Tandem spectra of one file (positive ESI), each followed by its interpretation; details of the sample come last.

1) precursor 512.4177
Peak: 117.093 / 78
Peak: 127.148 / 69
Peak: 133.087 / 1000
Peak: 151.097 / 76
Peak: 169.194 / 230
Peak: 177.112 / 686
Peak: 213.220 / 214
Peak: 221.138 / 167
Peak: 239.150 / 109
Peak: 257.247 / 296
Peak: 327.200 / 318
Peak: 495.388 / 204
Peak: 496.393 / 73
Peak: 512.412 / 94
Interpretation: Tentatively Dodecylheptaglycol, CCCCCCCCCCCCOCCOCCOCCOCCOCCOCCOCCO or a related isomer (C26H54O8, [M+NH4]+). Class: Organooxygen compounds. Estimated probability 0.64. RT = 520 s.
Ranked candidates for C26H54O8 [M+NH4]+: Dodecylheptaglycol, CCCCCCCCCCCCOCCOCCOCCOCCOCCOCCOCCO 64%; something else 36%
Fragment ions: 512.412 = C26H58NO8+ precursor; 495.388 = C26H55O8+ loss of NH3; 327.200 = C14H31O8+ loss of C12H27N; 257.247 = C16H33O2+; 239.150 = C10H23O6+; 221.138 = C10H21O5+; 213.220 = C14H29O+; 177.112 = C8H17O4+; 169.194 = C12H25+; 151.097 = C6H15O4+; 133.087 = C6H13O3+; 127.148 = C9H19+

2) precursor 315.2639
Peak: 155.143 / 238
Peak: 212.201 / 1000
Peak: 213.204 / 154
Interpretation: [M+H]+ of C17H34N2O3; best candidate, uncertain: carboxymethyl-[3-(decanoylamino)propyl]-dimethylazanium, CCCCCCCCCC(=O)NCCC[N+](C)(C)CC(=O)O. Estimated probability 0.56. RT = 321 s.
Ranked candidates for C17H35N2O3 [M+H]+: carboxymethyl-[3-(decanoylamino)propyl]-dimethylazanium, CCCCCCCCCC(=O)NCCC[N+](C)(C)CC(=O)O 56%; something else 44%
Fragment ions: 212.201 = C13H26NO+ loss of C4H9NO2; 155.143 = C10H19O+ loss of C7H16N2O2

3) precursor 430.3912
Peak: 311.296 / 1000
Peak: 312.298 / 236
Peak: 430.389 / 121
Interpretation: Tentatively bis(2-hydroxyethyl)-methyl-(2-octadecanoyloxyethyl)azanium, CCCCCCCCCCCCCCCCCC(=O)OCC[N+](C)(CCO)CCO or a related isomer (C25H52NO4, [M]+). Estimated probability 0.62. RT = 530 s.
Ranked candidates: bis(2-hydroxyethyl)-methyl-(2-octadecanoyloxyethyl)azanium, CCCCCCCCCCCCCCCCCC(=O)OCC[N+](C)(CCO)CCO as [M]+ 62%; 2-(2-prop-2-enoxyethoxy)ethyl octadecanoate, C=CCOCCOCCOC(=O)CCCCCCCCCCCCCCCCC as [M+NH4]+ 4%; 2-[2-[2-(methylamino)ethoxy]ethoxy]ethyl octadecanoate, CCCCCCCCCCCCCCCCCC(=O)OCCOCCOCCNC as [M+H]+ 3%; something else 31%
Fragment ions: 430.389 = C25H52NO4+ precursor; 311.296 = C20H39O2+ loss of C5H13NO2

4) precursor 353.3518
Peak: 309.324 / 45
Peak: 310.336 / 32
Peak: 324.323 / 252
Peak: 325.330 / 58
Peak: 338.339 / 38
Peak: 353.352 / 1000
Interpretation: Likely formula C22H44N2O ([M+H]+, ion C22H45N2O+). Estimated probability 0.78. RT = 510 s.
Ranked candidates: 2-(2-heptadecyl-4,5-dihydroimidazol-1-yl)ethanol, CCCCCCCCCCCCCCCCCC1=NCCN1CCO as [M+H]+ 43%; CCCCCCCCCCCCCCCC1=NCC[N+]1(CC)CCO as [M]+ 4%; something else 53%
Fragment ions: 353.352 = C22H45N2O+ precursor; 324.323 = C21H42NO+ loss of CH3N; 309.324 = C20H41N2+ loss of C2H4O

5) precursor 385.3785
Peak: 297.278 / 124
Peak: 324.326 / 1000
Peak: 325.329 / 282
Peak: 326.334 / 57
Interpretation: Likely formula C23H48N2O2 ([M+H]+, ion C23H49N2O2+). Estimated probability 0.72. RT = 513 s.
Ranked candidates for C23H48N2O2 [M+H]+: N,N-dimethyl-3-(octadecanoylamino)propan-1-amine oxide, CCCCCCCCCCCCCCCCCC(=O)NCCC[N+](C)(C)[O-] 49%; something else 51%
Fragment ions: 324.326 = C21H42NO+ loss of C2H7NO; 297.278 = C19H37O2+ loss of C4H12N2

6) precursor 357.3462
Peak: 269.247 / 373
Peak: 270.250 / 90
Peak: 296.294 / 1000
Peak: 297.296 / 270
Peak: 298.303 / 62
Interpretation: Tentative composition C21H45N2O2+. Estimated probability 0.64. RT = 470 s.
Ranked candidates for C21H44N2O2 [M+H]+: 3-(hexadecanoylamino)-N,N-dimethylpropan-1-amine oxide, CCCCCCCCCCCCCCCC(=O)NCCC[N+](C)(C)[O-] 23%; something else 77%
Fragment ions: 296.294 = C19H38NO+ loss of C2H7NO; 269.247 = C17H33O2+ loss of C4H12N2

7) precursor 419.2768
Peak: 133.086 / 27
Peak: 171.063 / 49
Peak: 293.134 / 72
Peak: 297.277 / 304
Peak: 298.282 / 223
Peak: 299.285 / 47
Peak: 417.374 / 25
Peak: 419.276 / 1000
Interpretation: Tentative composition C23H40NaO5+. This ion alone may not settle the call. Estimated probability 0.70. RT = 509 s.
Fragment ions: 419.276 = C23H40NaO5+ precursor; 297.277 = C19H37O2+ loss of C4H3NaO3; 293.134 = C14H22NaO5+ loss of C9H18; 171.063 = C6H12NaO4+

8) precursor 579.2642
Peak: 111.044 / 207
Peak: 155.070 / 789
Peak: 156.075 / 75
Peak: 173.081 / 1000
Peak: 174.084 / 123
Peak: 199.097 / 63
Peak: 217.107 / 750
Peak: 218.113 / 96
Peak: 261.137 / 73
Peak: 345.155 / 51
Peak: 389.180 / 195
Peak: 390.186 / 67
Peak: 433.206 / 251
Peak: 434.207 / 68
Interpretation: Likely formula C26H42O14 ([M+H]+, ion C26H43O14+). Estimated probability 0.72. RT = 328 s.
Ranked candidates for C26H42O14 [M+H]+: O=C(O)CCCCC(=O)OCCOCCOC(=O)CCCCC(=O)OCCOCCOC(=O)CCCCC(=O)O (in silico) 18%; something else 82%
Fragment ions: 433.206 = C20H33O10+ loss of C6H10O4; 389.180 = C18H29O9+ loss of C8H14O5; 345.155 = C16H25O8+; 217.107 = C10H17O5+; 199.097 = C10H15O4+; 173.081 = C8H13O4+; 155.070 = C8H11O3+; 111.044 = C6H7O2+

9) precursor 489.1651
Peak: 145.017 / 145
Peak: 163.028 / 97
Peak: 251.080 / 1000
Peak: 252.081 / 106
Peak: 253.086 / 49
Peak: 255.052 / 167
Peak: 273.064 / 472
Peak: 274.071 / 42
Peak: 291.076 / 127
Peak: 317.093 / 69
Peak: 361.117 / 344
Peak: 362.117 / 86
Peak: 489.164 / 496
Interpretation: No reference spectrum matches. Ranked ion formulas (unconfirmed): C27H25N2O7+ (score 0.22, explains 97%). RT = 281 s

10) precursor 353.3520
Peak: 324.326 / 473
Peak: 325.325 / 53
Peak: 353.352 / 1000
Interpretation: Tentative composition C22H45N2O+. Estimated probability 0.76. RT = 511 s.
Fragment ions: 353.352 = C22H45N2O+ precursor; 324.326 = C21H42NO+ loss of CH3N

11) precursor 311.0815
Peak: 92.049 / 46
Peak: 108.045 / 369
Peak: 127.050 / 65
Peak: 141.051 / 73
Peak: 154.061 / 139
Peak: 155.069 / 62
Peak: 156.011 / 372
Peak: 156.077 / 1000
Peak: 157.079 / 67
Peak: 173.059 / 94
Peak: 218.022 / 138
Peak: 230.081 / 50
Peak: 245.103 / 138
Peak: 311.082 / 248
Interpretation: [M+H]+ of C12H14N4O4S, probably Sulfadimethoxine, COc1cc(NS(=O)(=O)c2ccc(N)cc2)nc(OC)n1. Class: Benzene and substituted derivatives. Estimated probability 0.78. RT = 281 s.
Ranked candidates for C12H14N4O4S [M+H]+: Sulfadimethoxine, COc1cc(NS(=O)(=O)c2ccc(N)cc2)nc(OC)n1 78%; sulphamoprine, COc1cc(OC)nc(NS(=O)(=O)c2ccc(N)cc2)n1 9%; Sulfadoxine, COc1ncnc(NS(=O)(=O)c2ccc(N)cc2)c1OC 5%; something else 8%
Fragment ions: 311.082 = C12H15N4O4S+ precursor; 245.103 = C12H13N4O2+ loss of H2O2S; 218.022 = C6H8N3O4S+ (piece *S(=O)(=O)Nc1cc(OC)nc(OC)n1); 156.077 = C6H10N3O2+ (piece *Nc1cc(OC)nc(OC)n1); 156.011 = C6H6NO2S+ (piece *S(=O)(=O)c1ccc(N)cc1); 154.061 = C6H8N3O2+ (piece *Nc1cc(OC)nc(OC)n1); 127.050 = C5H7N2O2+ loss of C7H8N2O2S; 108.045 = C6H6NO+; 92.049 = C6H6N+ (piece *c1ccc(N)cc1)

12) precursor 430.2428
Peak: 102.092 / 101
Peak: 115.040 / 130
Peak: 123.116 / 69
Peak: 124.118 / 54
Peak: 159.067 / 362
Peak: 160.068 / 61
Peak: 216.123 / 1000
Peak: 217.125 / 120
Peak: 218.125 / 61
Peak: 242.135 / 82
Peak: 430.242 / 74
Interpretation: [M+H]+ of C21H35NO8, probably COC(=O)CCC(=O)OCCN1C(C)(C)CC(OC(=O)CCC(=O)OC)CC1(C)C. Class: Carboxylic acids and derivatives. Estimated probability 0.78. RT = 243 s.
Ranked candidates for C21H35NO8 [M+H]+: COC(=O)CCC(=O)OCCN1C(C)(C)CC(OC(=O)CCC(=O)OC)CC1(C)C 78%; something else 22%
Fragment ions: 430.242 = C21H36NO8+ precursor; 216.123 = C10H18NO4+; 159.067 = C7H11O4+ (piece *CCOC(=O)CCC(=O)OC); 123.116 = C9H15+; 115.040 = C5H7O3+ (piece *C(=O)CCC(=O)OC); 102.092 = C5H12NO+

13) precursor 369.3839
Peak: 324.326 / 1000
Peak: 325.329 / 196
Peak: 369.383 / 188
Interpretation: Likely Stearamidopropyl dimethylamine, CCCCCCCCCCCCCCCCCC(=O)NCCCN(C)C or a close isomer (C23H48N2O, [M+H]+). Class: Fatty Acyls. Estimated probability 0.80. RT = 514 s.
Ranked candidates for C23H48N2O [M+H]+: Stearamidopropyl dimethylamine, CCCCCCCCCCCCCCCCCC(=O)NCCCN(C)C 80%; something else 20%
Fragment ions: 369.383 = C23H49N2O+ precursor; 324.326 = C21H42NO+ loss of C2H7N

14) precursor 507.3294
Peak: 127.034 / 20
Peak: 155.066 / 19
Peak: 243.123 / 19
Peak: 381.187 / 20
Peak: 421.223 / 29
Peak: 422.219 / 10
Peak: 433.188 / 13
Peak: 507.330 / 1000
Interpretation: Ion formula C29H47O7+; adduct and structure open. A better scan would help confirm this. Estimated probability 0.92. RT = 506 s.
Ranked candidates for C29H46O7 [M+H]+: CCCCCCCC(=O)OC1CCC2(C)OC2C(O)C2=C(C)C(=O)OC2(OC)CC(C)=CCCC1C 40%; something else 60%
Fragment ions: 507.330 = C29H47O7+ precursor; 421.223 = C23H33O7+ loss of C6H14; 381.187 = C20H29O7+ loss of C9H18; 243.123 = C12H19O5+

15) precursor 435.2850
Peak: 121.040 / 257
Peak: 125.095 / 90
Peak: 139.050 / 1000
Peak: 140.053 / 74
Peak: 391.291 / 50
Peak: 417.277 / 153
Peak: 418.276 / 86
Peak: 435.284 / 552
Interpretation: Likely formula C24H38N2O5 ([M+H]+, ion C24H39N2O5+). Estimated probability 0.83. RT = 380 s.
Ranked candidates for C24H38N2O5 [M+H]+: O=C(O)CCCCCCCCCCCCCCCCC(=O)Nc1ncccc1C(=O)O (in silico) 11%; something else 89%
Fragment ions: 435.284 = C24H39N2O5+ precursor; 417.277 = C24H37N2O4+ loss of H2O; 391.291 = C23H39N2O3+ loss of CO2; 139.050 = C6H7N2O2+; 125.095 = C8H13O+; 121.040 = C6H5N2O+

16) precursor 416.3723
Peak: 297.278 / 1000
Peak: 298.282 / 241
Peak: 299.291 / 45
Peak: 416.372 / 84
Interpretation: Tentative composition C24H50NO4+. Estimated probability 0.75. RT = 504 s.
Ranked candidates for C24H50NO4 [M]+: CCCCCCCCCCCCCCCCC(=O)OCC[N+](C)(CCO)CCO (in silico) 11%; something else 89%
Fragment ions: 416.372 = C24H50NO4+ precursor; 299.291 = C19H39O2+ loss of C5H11NO2; 297.278 = C19H37O2+ loss of C5H13NO2

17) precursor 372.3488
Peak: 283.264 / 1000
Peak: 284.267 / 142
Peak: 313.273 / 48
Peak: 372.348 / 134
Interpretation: Tentatively 2-hexadecanoyloxyethyl-(2-hydroxyethyl)-dimethylazanium, CCCCCCCCCCCCCCCC(=O)OCC[N+](C)(C)CCO or a related isomer (C22H46NO3, [M]+). Class: Organonitrogen compounds. Estimated probability 0.63. RT = 495 s.
Ranked candidates for C22H46NO3 [M]+: 2-hexadecanoyloxyethyl-(2-hydroxyethyl)-dimethylazanium, CCCCCCCCCCCCCCCC(=O)OCC[N+](C)(C)CCO 63%; something else 37%
Fragment ions: 372.348 = C22H46NO3+ precursor; 313.273 = C19H37O3+ loss of C3H9N; 283.264 = C18H35O2+ loss of C4H11NO

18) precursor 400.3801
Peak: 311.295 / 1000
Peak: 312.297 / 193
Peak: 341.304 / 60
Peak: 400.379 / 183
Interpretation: Tentatively 2-hydroxyethyl-dimethyl-(2-octadecanoyloxyethyl)azanium, CCCCCCCCCCCCCCCCCC(=O)OCC[N+](C)(C)CCO or a related isomer (C24H50NO3, [M]+). Estimated probability 0.59. RT = 544 s.
Ranked candidates for C24H50NO3 [M]+: 2-hydroxyethyl-dimethyl-(2-octadecanoyloxyethyl)azanium, CCCCCCCCCCCCCCCCCC(=O)OCC[N+](C)(C)CCO 59%; something else 41%
Fragment ions: 400.379 = C24H50NO3+ precursor; 341.304 = C21H41O3+ loss of C3H9N; 311.295 = C20H39O2+ loss of C4H11NO

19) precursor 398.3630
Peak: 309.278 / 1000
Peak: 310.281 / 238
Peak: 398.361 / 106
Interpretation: Tentatively CCCCCCCCC=CCCCCCCCC(=O)OCC[N+](C)(C)CCO or a related isomer (C24H48NO3, [M]+). Class: Fatty Acyls. Estimated probability 0.58. RT = 509 s.
Ranked candidates for C24H48NO3 [M]+: CCCCCCCCC=CCCCCCCCC(=O)OCC[N+](C)(C)CCO 58%; something else 42%
Fragment ions: 398.361 = C24H48NO3+ precursor; 309.278 = C20H37O2+ loss of C4H11NO

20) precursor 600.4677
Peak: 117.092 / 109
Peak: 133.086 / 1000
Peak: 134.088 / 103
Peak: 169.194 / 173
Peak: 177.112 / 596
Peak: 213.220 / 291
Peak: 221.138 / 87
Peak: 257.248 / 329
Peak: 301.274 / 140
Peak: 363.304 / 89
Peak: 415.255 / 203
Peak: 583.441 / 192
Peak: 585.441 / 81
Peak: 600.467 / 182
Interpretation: Tentatively Polidocanol, CCCCCCCCCCCCOCCOCCOCCOCCOCCOCCOCCOCCOCCO or a related isomer (C30H62O10, [M+NH4]+). Class: Organooxygen compounds. Estimated probability 0.57. RT = 516 s.
Ranked candidates for C30H62O10 [M+NH4]+: Polidocanol, CCCCCCCCCCCCOCCOCCOCCOCCOCCOCCOCCOCCOCCO 57%; something else 43%
Fragment ions: 600.467 = C30H66NO10+ precursor; 583.441 = C30H63O10+ loss of NH3; 415.255 = C18H39O10+ loss of C12H27N; 301.274 = C18H37O3+; 257.248 = C16H33O2+; 221.138 = C10H21O5+; 213.220 = C14H29O+; 177.112 = C8H17O4+; 169.194 = C12H25+; 133.086 = C6H13O3+; 117.092 = C6H13O2+

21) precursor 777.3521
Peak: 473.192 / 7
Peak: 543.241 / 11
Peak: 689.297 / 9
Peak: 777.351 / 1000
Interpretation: Likely formula C34H58O18 ([M+Na]+, ion C34H58NaO18+). This ion alone may not settle the call. Estimated probability 0.83. RT = 339 s

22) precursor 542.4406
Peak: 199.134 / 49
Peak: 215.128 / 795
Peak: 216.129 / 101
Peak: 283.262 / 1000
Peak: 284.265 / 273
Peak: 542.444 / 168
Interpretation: Tentative composition C31H60NO6+. Estimated probability 0.67. RT = 531 s.
Ranked candidates for C31H60NO6 [M]+: CCCCCCCCCCCCCCCC(=O)OCC[N+](C)(C)CCOC(=O)CCCCCCCC(=O)O (in silico) 15%; something else 85%
Fragment ions: 542.444 = C31H60NO6+ precursor; 283.262 = C18H35O2+; 215.128 = C11H19O4+; 199.134 = C11H19O3+

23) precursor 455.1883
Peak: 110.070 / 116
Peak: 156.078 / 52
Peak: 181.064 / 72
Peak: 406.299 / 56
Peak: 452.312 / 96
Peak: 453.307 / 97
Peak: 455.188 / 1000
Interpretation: Ion formula C20H32NaO10+; adduct and structure open. This ion alone may not settle the call. RT = 329 s

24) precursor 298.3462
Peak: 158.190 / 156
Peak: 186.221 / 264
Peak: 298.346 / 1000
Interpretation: Ion formula C20H44N+; adduct and structure open. Class: Organonitrogen compounds. Estimated probability 1.00. RT = 484 s.
Fragment ions: 298.346 = C20H44N+ precursor; 186.221 = C12H28N+ loss of C8H16; 158.190 = C10H24N+ loss of C10H20

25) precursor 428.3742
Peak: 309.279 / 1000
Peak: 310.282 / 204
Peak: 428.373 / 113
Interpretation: Tentatively CCCCCCCCC=CCCCCCCCC(=O)OCC[N+](C)(CCO)CCO or a related isomer (C25H50NO4, [M]+). Estimated probability 0.59. RT = 496 s.
Ranked candidates for C25H50NO4 [M]+: CCCCCCCCC=CCCCCCCCC(=O)OCC[N+](C)(CCO)CCO 59%; something else 41%
Fragment ions: 428.373 = C25H50NO4+ precursor; 309.279 = C20H37O2+ loss of C5H13NO2

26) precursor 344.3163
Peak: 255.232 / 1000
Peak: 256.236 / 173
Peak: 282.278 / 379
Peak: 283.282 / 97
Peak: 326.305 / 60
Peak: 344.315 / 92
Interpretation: Tentative composition C20H42NO3+. Estimated probability 0.74. RT = 452 s.
Fragment ions: 344.315 = C20H42NO3+ precursor; 326.305 = C20H40NO2+ loss of H2O; 282.278 = C18H36NO+ loss of C2H6O2; 255.232 = C16H31O2+ loss of C4H11NO

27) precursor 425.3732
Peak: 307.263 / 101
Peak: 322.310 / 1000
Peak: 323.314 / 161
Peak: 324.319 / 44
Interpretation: Tentatively CCCCCCCCC=CCCCCCCCC(=O)NCCC[N+](C)(C)CC(=O)[O-] or a related isomer (C25H48N2O3, [M+H]+). Estimated probability 0.69. RT = 476 s.
Ranked candidates for C25H48N2O3 [M+H]+: CCCCCCCCC=CCCCCCCCC(=O)NCCC[N+](C)(C)CC(=O)[O-] 69%; something else 31%
Fragment ions: 322.310 = C21H40NO+ loss of C4H9NO2; 307.263 = C20H35O2+ loss of C5H14N2O

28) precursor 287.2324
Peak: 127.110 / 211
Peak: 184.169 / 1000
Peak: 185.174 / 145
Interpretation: [M+H]+ of C15H30N2O3, probably carboxymethyl-dimethyl-[3-(octanoylamino)propyl]azanium, CCCCCCCC(=O)NCCC[N+](C)(C)CC(=O)[O-]. Estimated probability 0.82. RT = 264 s.
Ranked candidates for C15H30N2O3 [M+H]+: carboxymethyl-dimethyl-[3-(octanoylamino)propyl]azanium, CCCCCCCC(=O)NCCC[N+](C)(C)CC(=O)[O-] 82%; something else 18%
Fragment ions: 184.169 = C11H22NO+ (piece *CCCNC(=O)CCCCCCC); 127.110 = C8H15O+ (piece *C(=O)CCCCCCC)

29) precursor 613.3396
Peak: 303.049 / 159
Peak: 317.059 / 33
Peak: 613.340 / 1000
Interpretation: Ion formula C26H54NaO14+; adduct and structure open. This ion alone may not settle the call. RT = 239 s

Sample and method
Study organism: Homo sapiens
Mass spectrometer: maXis
Run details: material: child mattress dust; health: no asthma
Project: Mattress Dust
Tags: asthma
